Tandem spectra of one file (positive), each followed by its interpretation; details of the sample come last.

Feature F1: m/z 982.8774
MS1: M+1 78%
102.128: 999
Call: Best ion formula, uncertain: C63H116NO6+. Likely class: Glycerolipids. Retention 24.0 min. Collision energy 27.5.

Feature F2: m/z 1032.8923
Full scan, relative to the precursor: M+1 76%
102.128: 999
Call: Best ion formula, uncertain: C67H118NO6+. Retention 24.0 min. Collision energy 27.5.

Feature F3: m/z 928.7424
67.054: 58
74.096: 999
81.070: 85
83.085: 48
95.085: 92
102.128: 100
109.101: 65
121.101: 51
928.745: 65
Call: Low-mass fragments fit 121.101 C9H13+, 109.101 C8H13+, 102.128 C6H16N+, 95.085 C7H11+, 81.070 C6H9+, 74.096 C4H12N+, 67.054 C5H7+. No confident formula. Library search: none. The spectrum may be mixed. Retention 24.0 min. Collision energy 27.5.

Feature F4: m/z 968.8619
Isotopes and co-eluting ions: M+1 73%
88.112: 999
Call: Best ion formula, uncertain: C62H114NO6+. This scan alone may not settle the call. Retention 24.0 min. Collision energy 27.5.

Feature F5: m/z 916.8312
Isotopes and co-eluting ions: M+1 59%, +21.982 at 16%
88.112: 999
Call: Best ion formula, uncertain: C58H110NO6+. Likely class: Glycerolipids. Retention 24.0 min. Collision energy 27.5.

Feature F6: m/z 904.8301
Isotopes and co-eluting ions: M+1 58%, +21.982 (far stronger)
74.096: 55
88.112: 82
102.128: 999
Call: Best ion formula, uncertain: C57H110NO6+. Retention 24.0 min. Collision energy 27.5.

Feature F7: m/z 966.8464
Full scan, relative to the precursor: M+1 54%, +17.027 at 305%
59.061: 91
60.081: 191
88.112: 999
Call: Low-mass fragments fit 88.112 C5H14N+, 60.081 C3H10N+, 59.061 C2H7N2+. No confident formula. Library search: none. Retention 24.0 min. Collision energy 27.5.

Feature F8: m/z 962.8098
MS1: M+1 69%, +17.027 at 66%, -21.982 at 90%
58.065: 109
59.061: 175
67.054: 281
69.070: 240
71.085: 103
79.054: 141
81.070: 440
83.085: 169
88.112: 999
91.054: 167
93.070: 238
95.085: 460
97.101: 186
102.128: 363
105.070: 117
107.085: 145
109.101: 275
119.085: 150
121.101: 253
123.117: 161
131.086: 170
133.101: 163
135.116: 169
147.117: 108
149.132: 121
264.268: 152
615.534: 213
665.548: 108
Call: Low-mass fragments fit 149.132 C11H17+, 147.117 C11H15+, 135.116 C10H15+, 133.101 C10H13+, 131.086 C10H11+, 123.117 C9H15+, 121.101 C9H13+, 119.085 C9H11+, 109.101 C8H13+, 107.085 C8H11+, 105.070 C8H9+, 102.128 C6H16N+, 97.101 C7H13+, 95.085 C7H11+, 93.070 C7H9+, 91.054 C7H7+, 88.112 C5H14N+, 83.085 C6H11+, 81.070 C6H9+, 79.054 C6H7+, 71.085 C5H11+, 69.070 C5H9+, 67.054 C5H7+, 59.061 C2H7N2+, 58.065 C3H8N+. No confident formula. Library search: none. Retention 24.1 min. Collision energy 27.5.

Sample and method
Mass spectrometer: Thermo Q Exactive Orbitrap
Study design: Heart lipidomics of wild type and CHCHD10 S55L heterozygous knock-in mice fed a control or high fat diet from in utero until 75 days. The study tests how high fat diet alters the heart lipid profile in mutant versus wild type mice.
Sample metadata: method: positive mode; run type: pooled QC; chromatography: Reversed phase; Imtakt Cadenza CD-C18 (150 x 2.1mm, 3um); treatment: Control Diet; genotype: WT
Data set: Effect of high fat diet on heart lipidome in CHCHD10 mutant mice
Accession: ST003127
